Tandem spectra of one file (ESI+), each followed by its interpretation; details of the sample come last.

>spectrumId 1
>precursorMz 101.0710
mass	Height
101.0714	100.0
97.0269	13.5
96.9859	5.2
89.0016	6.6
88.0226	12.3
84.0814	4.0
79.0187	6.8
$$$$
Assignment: Ion C4H9N2O+, likely [M+H]+ of C4H8N2O; structure open. Observed at 521 s.

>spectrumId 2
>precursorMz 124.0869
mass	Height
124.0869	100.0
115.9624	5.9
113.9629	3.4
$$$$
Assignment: Ion formula probably C6H10N3+. A better scan would help confirm this. Observed at 522 s.

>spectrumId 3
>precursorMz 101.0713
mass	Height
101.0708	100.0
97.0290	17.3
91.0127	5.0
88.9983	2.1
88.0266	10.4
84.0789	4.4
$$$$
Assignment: Ion formula probably C4H9N2O+. Observed at 530 s.

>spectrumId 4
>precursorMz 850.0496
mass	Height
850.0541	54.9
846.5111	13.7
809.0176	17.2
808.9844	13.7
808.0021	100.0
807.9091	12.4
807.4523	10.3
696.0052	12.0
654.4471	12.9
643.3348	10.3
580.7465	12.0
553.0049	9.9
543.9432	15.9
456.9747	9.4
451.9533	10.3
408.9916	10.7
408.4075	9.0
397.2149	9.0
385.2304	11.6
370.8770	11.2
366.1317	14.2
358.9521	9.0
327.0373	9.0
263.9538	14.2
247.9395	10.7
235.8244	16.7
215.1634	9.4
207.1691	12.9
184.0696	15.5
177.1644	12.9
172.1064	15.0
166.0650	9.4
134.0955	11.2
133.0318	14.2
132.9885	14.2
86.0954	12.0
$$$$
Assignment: Losses from the precursor: C3H6 to 808.0021. Fragments with one fitting formula: 134.0955 C9H12N+, 86.0954 C5H12N+. Observed at 519 s.

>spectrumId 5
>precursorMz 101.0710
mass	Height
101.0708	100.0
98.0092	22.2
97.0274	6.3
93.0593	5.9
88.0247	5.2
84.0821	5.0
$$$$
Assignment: Ion C4H9N2O+, likely [M+H]+ of C4H8N2O; structure open. Observed at 531 s.

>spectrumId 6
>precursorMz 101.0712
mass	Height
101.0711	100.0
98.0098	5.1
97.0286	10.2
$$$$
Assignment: Ion formula probably C4H9N2O+. A better scan would help confirm this. Observed at 523 s.

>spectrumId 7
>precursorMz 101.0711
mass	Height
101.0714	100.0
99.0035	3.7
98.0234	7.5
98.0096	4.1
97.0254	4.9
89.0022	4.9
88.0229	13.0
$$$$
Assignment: Ion formula probably C4H9N2O+. A better scan would help confirm this. Observed at 519 s.

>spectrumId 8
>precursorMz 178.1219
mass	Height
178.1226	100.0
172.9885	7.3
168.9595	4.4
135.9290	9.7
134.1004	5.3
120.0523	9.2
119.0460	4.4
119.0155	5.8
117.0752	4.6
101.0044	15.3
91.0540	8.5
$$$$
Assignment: Ion formula probably C11H16NO+. Observed at 503 s.

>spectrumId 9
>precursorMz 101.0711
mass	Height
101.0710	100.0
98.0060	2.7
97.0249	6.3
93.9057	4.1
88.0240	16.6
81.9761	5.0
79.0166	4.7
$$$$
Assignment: Ion C4H9N2O+, likely [M+H]+ of C4H8N2O; structure open. Observed at 514 s.

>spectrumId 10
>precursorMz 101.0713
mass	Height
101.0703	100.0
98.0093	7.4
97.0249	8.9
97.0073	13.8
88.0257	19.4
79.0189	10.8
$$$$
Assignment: Ion C4H9N2O+, likely [M+H]+ of C4H8N2O; structure open. Observed at 524 s.

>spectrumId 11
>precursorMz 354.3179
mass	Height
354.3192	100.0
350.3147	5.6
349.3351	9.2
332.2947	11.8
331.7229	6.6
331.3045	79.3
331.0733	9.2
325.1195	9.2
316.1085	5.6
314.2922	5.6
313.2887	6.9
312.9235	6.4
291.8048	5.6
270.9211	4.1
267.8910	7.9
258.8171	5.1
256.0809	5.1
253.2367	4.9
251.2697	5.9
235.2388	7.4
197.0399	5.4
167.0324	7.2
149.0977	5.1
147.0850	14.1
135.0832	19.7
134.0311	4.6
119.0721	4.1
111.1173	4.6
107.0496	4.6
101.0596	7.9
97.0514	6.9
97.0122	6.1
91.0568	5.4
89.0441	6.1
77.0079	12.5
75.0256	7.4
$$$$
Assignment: Fragments with one fitting formula: 111.1173 C8H15+, 107.0496 C7H7O+. Observed at 515 s.

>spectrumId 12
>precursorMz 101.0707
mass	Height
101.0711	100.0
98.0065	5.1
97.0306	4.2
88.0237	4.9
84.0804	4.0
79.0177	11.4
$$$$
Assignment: Ion formula probably C4H9N2O+. Observed at 519 s.

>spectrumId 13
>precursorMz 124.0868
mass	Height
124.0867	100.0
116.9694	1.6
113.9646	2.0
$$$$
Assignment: Ion formula probably C6H10N3+. A better scan would help confirm this. Observed at 526 s.

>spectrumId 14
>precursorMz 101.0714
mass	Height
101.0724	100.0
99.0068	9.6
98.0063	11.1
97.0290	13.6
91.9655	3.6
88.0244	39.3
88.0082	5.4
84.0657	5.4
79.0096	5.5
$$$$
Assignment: Not annotated. Observed at 515 s.

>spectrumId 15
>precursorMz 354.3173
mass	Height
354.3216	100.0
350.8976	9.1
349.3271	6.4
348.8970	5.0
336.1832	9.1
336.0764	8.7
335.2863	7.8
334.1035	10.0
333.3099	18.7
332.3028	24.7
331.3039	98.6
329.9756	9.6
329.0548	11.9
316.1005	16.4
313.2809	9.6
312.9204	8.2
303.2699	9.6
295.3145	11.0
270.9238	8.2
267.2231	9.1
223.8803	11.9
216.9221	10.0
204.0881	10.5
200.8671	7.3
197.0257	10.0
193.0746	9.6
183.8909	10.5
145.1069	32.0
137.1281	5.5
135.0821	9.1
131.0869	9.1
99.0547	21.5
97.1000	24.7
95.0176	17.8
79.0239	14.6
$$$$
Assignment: Fragments with one fitting formula: 145.1069 C5H13N4O+, 99.0547 C4H7N2O+, 97.1000 C7H13+. Observed at 514 s.

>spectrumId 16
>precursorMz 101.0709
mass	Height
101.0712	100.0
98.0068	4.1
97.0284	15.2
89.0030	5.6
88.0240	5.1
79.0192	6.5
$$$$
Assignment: Ion formula probably C4H9N2O+. A better scan would help confirm this. Observed at 513 s.

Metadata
Species: Mus musculus
Mass spectrometer: Bruker impact HD (Q-TOF)
Study design: Untargeted metabolomics of maternal and fetal samples from mice at embryonic day 15.5 in a maternal immune stimulation (MIA) pregnancy model.
Time: embryonic day 15.5
Project: Maternal and fetal metabolites during MIA (mosue) E15.5
